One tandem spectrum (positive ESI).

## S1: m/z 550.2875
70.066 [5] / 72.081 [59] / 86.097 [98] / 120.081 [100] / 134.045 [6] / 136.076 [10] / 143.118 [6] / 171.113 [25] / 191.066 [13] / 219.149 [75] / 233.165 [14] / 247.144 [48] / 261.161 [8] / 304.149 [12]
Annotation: Small ions: 143.118 C7H15N2O+, 120.081 C8H10N+, 86.097 C5H12N+, 72.081 C4H10N+, 70.066 C4H8N+. Possible markers: 120.081 (phenylalanine immonium), 86.097 (leucine or isoleucine immonium). It comes off at 4.5 min.

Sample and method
Species: Leptolyngbya boryana PCC 6306
Instrument: Q Exactive HF
Material: culture supernatant
Extract: solid phase extraction
Setting: shaking flask culture
Title: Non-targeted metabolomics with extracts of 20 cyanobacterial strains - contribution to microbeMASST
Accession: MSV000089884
